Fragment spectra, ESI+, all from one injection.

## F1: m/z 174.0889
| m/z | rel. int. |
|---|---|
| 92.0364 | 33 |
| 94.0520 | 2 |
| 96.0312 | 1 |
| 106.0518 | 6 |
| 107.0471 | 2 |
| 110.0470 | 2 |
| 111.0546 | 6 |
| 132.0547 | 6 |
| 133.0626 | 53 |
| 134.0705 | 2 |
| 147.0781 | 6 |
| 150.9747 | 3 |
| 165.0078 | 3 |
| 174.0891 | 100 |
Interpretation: Precursor loses HCN to 147.0781. Fragments with one fitting formula: 132.0547 C7H6N3+. Observed at 7.6 min.

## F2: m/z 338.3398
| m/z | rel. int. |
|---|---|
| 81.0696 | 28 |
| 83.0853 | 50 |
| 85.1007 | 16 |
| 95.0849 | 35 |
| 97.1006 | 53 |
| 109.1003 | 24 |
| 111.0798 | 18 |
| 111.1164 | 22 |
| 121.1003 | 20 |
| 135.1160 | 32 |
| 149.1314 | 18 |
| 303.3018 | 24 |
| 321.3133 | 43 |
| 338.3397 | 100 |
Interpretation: Ion C22H44NO+, likely [M+H]+ of C22H43NO; structure open. Likely class: Fatty Acyls. Observed at 7.6 min.
Annotated peaks: m/z 338.3397 C22H44NO+ precursor | m/z 321.3133 C22H41O+ (NH3 lost) | m/z 303.3018 C22H39+ (H2O + NH3 lost) | m/z 149.1314 C11H17+ | m/z 135.1160 C10H15+ | m/z 121.1003 C9H13+ | m/z 111.1164 C8H15+ | m/z 111.0798 C7H11O+ | m/z 109.1003 C8H13+ | m/z 97.1006 C7H13+ | m/z 95.0849 C7H11+ | m/z 85.1007 C6H13+ | m/z 83.0853 C6H11+ | m/z 81.0696 C6H9+

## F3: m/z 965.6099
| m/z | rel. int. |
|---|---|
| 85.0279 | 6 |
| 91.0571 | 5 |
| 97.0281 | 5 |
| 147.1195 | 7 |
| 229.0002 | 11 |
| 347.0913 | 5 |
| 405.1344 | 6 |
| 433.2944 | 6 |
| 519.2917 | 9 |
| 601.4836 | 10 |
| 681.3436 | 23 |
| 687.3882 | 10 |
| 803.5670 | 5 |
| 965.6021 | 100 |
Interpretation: Fragments with one fitting formula: 97.0281 C5H5O2+, 85.0279 C4H5O2+. Observed at 7.7 min.

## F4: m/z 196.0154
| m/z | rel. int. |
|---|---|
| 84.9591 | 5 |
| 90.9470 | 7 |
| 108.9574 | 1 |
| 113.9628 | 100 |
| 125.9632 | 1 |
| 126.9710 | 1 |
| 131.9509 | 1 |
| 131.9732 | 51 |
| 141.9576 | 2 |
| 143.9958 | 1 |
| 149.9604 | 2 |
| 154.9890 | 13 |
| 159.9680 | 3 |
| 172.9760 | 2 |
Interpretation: Likely inorganic or metal-containing ion. Observed at 7.8 min.

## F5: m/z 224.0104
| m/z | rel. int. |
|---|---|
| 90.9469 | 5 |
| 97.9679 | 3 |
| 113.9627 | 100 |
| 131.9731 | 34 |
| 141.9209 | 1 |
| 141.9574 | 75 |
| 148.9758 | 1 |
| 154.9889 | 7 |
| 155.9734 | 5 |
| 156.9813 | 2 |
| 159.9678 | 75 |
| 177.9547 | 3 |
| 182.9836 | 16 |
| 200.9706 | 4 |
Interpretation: Likely inorganic or metal-containing ion. Observed at 7.8 min.

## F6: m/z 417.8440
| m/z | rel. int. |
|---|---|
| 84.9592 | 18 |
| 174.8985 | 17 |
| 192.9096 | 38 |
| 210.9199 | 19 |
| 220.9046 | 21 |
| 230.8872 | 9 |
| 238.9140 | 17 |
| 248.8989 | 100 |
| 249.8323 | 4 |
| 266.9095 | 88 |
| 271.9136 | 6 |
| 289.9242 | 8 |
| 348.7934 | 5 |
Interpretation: Likely inorganic or metal-containing ion. Observed at 7.8 min.

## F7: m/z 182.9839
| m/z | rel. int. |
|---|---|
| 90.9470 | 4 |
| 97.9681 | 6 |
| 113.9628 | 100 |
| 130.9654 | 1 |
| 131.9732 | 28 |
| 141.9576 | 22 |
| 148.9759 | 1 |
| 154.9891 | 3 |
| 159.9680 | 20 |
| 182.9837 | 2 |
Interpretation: Likely inorganic or metal-containing ion. Observed at 7.8 min.

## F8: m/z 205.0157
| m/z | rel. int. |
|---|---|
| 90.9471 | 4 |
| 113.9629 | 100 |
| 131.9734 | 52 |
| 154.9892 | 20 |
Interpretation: Likely inorganic or metal-containing ion. Observed at 7.8 min.

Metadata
Source: Cucumis melo
Acquired on: Q Exactive
Run details: treatment: water control; material: seed radicle
Project: Bacterized roots 3 (missing samples)
Keywords: roots, non-targeted metabolomics, roote-microbe-interaction
